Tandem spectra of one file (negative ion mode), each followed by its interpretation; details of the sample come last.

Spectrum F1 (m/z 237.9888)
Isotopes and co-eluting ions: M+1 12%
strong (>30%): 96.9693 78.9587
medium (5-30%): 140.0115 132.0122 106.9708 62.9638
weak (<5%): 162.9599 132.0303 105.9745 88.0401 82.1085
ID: Reads as inorganic or metal-containing ion. It comes off at 49 s. CE 35.

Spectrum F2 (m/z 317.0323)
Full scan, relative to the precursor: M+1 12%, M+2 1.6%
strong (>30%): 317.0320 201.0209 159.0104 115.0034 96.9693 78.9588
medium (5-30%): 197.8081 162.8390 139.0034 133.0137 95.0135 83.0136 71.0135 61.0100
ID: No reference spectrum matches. Ranked ion formulas (unconfirmed): C11H8F3N4O2S- 0.08. It comes off at 66 s. CE 35.

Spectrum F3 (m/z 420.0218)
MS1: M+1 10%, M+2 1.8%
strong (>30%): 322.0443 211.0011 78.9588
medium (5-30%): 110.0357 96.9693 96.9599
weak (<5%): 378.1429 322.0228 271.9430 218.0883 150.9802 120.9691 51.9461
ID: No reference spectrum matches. No formula scored well. Mass differences fit H3PO4 to 322.0443. It comes off at 91 s. CE 35.

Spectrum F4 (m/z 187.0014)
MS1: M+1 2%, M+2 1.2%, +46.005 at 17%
strong (>30%): 96.9693 [H2O4P-] 78.9587 [O3P-]
medium (5-30%): 173.5431 173.5336
weak (<5%): 183.9984 130.2541 95.6195 81.7479 81.5173 78.5937 75.1643 61.2737
ID: C3H8O7P-; most likely C3H9O7P as [M-H]-. No structure assigned. It comes off at 98 s. CE 35.
Candidates, with the chance of each: [(2R)-2,3,3-trihydroxypropyl] dihydrogen phosphate, O=P(O)(O)OCC(O)C(O)O as [M-H]- (0.37); [(2R)-2-hydroperoxy-3-hydroxypropyl] dihydrogen phosphate, O=P(O)(O)OCC(CO)OO as [M-H]- (0.13); 2-Hydroxyethyl phosphate, O=P(O)(O)OCCO as [M+HCOO]- (0.10); other (0.40)

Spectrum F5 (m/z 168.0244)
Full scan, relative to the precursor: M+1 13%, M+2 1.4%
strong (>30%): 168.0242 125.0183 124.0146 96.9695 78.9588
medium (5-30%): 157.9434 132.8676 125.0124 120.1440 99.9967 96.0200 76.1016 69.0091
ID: The ion is C5H3N4O3-. The selected precursor is its M+1 isotope peak. It comes off at 103 s. CE 35.

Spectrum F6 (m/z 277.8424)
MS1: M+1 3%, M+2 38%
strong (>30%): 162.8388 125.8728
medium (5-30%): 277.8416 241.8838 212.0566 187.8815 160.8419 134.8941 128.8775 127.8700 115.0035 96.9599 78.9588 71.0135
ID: Reads as inorganic or metal-containing ion. It comes off at 126 s. CE 35.

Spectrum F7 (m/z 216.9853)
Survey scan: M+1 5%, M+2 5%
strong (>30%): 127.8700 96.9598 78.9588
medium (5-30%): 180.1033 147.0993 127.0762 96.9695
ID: Reads as inorganic or metal-containing ion. It comes off at 128 s. CE 35.

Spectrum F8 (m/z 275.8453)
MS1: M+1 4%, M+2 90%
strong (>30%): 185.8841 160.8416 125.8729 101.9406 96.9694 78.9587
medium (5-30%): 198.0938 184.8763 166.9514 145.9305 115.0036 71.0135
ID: Reads as inorganic or metal-containing ion. It comes off at 128 s. CE 35.

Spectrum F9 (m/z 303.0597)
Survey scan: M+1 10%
strong (>30%): 151.0258 [C5H3N4O2-]
medium (5-30%): 108.0200 [C4H2N3O-] 57.9754
weak (<5%): 126.0306
ID: The ion is C10H7N8O4-. A better scan would help confirm this. It comes off at 135 s. CE 35.

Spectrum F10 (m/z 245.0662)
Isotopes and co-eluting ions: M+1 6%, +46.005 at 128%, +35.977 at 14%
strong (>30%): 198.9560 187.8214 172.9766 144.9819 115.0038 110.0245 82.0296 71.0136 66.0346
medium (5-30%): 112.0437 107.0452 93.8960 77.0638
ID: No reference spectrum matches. No formula scored well. It comes off at 155 s. CE 35.

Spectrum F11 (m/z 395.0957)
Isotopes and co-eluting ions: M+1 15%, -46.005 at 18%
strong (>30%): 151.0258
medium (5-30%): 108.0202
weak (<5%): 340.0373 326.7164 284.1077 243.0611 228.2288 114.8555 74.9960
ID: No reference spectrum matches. No formula scored well. It comes off at 158 s. CE 35.

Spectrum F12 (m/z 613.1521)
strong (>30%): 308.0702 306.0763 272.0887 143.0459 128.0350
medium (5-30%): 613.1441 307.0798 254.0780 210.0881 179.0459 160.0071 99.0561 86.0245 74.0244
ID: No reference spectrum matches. No formula scored well. The spectrum may be mixed. It comes off at 196 s. CE 35.

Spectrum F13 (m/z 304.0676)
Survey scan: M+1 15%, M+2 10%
strong (>30%): 286.0566 [C11H12NO8-] 157.0137 [C6H5O5-] 156.0301 [C6H6NO4-] 145.9304 112.0401 [C5H6NO2-] 101.9407
medium (5-30%): 174.9560 149.9865 149.9788 146.9611 128.0352 [C5H6NO3-] 111.0198 110.0357 70.0297 [C3H4NO-]
ID: Tentative composition C11H14NO9-. It comes off at 201 s. CE 35.

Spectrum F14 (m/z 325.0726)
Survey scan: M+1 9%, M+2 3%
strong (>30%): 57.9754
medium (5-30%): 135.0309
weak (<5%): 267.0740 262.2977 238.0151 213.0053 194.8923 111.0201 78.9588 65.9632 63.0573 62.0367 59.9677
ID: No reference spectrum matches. No formula scored well. It comes off at 231 s. CE 35.

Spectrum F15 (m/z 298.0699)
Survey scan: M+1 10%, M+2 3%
strong (>30%): 96.9693 [H2O4P-] 78.9587 [O3P-]
medium (5-30%): 298.0695 [precursor] 150.0080 150.0003 149.9926 149.9845 149.9766 149.9687
weak (<5%): 203.9101 199.9585 152.1112 149.9612 137.8745
ID: C9H17NO8P-; most likely C9H18NO8P as [M-H]-. No structure assigned. A better scan would help confirm this. It comes off at 274 s. CE 35.
Candidates for C9H18NO8P [M-H]-, with the chance of each: Phosphopantothenic acid, CC(C)(COP(=O)(O)O)C(O)C(=O)NCCC(=O)O (0.38); other (0.62)

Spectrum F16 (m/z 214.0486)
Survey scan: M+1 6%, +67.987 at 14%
strong (>30%): 78.9588 [O3P-]
medium (5-30%): 214.0483 [precursor] 183.7997 152.9956 [C3H6O5P-] 150.0077 149.9997 149.9921 149.9837 149.9756 140.0117 [C2H7NO4P-] 127.8456 53.9103 51.9657
ID: The ion is C5H13NO6P-. A better scan would help confirm this. It comes off at 382 s. CE 35.

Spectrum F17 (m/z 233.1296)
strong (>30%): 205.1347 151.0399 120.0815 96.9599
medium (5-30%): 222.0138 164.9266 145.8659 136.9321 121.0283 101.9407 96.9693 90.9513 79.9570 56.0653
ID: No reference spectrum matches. No formula scored well. Mass differences fit CO to 205.1347. The spectrum may be mixed. It comes off at 476 s. CE 35.

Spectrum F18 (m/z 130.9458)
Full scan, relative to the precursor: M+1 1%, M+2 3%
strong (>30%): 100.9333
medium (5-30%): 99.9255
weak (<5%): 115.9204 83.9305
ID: Reads as inorganic or metal-containing ion. It comes off at 501 s. CE 35.

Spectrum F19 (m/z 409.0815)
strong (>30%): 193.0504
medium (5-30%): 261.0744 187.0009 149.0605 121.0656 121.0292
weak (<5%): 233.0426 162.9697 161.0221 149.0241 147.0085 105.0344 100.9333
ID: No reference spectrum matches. Ranked ion formulas (unconfirmed): C15H23O9P2- 0.17. It comes off at 501 s. CE 35.

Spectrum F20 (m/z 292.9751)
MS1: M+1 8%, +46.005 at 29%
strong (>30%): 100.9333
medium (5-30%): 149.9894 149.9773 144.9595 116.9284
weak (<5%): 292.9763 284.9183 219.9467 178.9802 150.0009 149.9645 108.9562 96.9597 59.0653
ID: Reads as inorganic or metal-containing ion. It comes off at 501 s. CE 35.

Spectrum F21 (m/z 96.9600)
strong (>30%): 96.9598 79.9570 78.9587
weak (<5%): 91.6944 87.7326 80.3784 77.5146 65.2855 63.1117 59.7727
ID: The ion is HO4S-. Possibly formed in the source. It comes off at 511 s. CE 35.

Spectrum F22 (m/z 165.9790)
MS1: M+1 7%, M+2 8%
strong (>30%): 165.9787 [precursor] 134.0067 [C7H4NS-] 57.9754 [CNS-]
medium (5-30%): 102.0346 [C7H4N-]
weak (<5%): 137.1640 112.9869 106.8524
ID: Likely 2-Mercaptobenzothiazole, Sc1nc2ccccc2s1 (C7H5NS2, [M-H]-). It comes off at 513 s. CE 35.
Candidates for C7H5NS2 [M-H]-, with the chance of each: 2-Mercaptobenzothiazole, Sc1nc2ccccc2s1 (0.76); 1,2-benzodithiol-3-imine, N=c1ssc2ccccc12 (0.06); other (0.18)

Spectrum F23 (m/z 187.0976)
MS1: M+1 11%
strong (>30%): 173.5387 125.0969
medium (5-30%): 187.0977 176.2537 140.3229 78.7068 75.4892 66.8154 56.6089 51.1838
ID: The ion is C9H15O4-. A better scan would help confirm this. Some main peaks are unassigned, so the spectrum may be mixed. It comes off at 517 s. CE 35.

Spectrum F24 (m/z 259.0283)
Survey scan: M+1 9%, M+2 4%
strong (>30%): 179.0711 [C10H11O3-] 102.9484
medium (5-30%): 259.0276 [precursor] 146.9384 137.0242 [C7H5O3-] 136.0163 [C7H4O3-•] 96.9693 93.0343 [C6H5O-] 92.0264 [C6H4O-•] 79.9571 78.9588 58.9587
weak (<5%): 242.8801 212.1657
ID: Tentative composition C10H11O6S-. This spectrum alone may not be enough to confirm it. It comes off at 524 s. CE 35.
Candidates for C10H12O6S [M-H]-, with the chance of each: propyl 4-hydroxybenzoate sulfate, CCCOC(=O)c1ccc(OS(=O)(=O)O)cc1 (0.34); other (0.66)

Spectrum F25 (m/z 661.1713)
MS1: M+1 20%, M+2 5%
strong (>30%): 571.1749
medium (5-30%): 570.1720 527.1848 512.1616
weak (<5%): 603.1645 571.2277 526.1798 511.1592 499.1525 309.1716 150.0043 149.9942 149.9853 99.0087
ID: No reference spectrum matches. Ranked ion formulas (unconfirmed): C22H37N4O15S2- 0.21. It comes off at 563 s. CE 35.

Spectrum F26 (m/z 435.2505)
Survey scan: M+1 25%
strong (>30%): 277.1807 [C17H25O3-] 152.9955 78.9587 59.0135 [C2H3O2-]
medium (5-30%): 435.2496 [precursor] 233.1908 [C16H25O-] 205.1595 [C14H21O-] 110.9849 86.0244 [C3H4NO2-]
weak (<5%): 387.1919 157.0612 [C6H9N2O3-] 146.1522 129.8986 117.0914
ID: C23H35N2O6-; most likely C23H36N2O6 as [M-H]-. No structure assigned. Likely class: Carboxylic acids and derivatives. A better scan would help confirm this. It comes off at 655 s. CE 35.
Candidates for C23H36N2O6 [M-H]-, with the chance of each: CC(C)(C)c1cc(CCC(=O)OCCNC(=O)C(=O)NCCO)cc(C(C)(C)C)c1O (in silico) (0.17); other (0.83)

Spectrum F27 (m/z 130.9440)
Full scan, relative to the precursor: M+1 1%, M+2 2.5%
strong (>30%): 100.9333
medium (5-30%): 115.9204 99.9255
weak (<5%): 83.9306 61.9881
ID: Reads as inorganic or metal-containing ion. It comes off at 720 s. CE 35.

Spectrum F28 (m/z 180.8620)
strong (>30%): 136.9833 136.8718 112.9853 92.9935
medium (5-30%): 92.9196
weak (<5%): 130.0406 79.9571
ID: Reads as inorganic or metal-containing ion. The spectrum may be mixed. It comes off at 723 s. CE 35.

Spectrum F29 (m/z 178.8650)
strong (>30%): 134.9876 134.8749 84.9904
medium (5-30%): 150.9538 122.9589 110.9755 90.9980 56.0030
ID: Reads as inorganic or metal-containing ion. The spectrum may be mixed. It comes off at 725 s. CE 35.

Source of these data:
Sample origin: Homo sapiens
Acquired on: Thermo Fusion Tribrid Orbitrap
Sample metadata: treatment: none (non-IBD control); material: colon biopsy; clinical group: non-IBD control; sample source: Biopsy; factor: Control; chromatography: Reversed phase; ACQUITY UPLC CSH C18 (100 x 1 mm, 1.7 um)
Project: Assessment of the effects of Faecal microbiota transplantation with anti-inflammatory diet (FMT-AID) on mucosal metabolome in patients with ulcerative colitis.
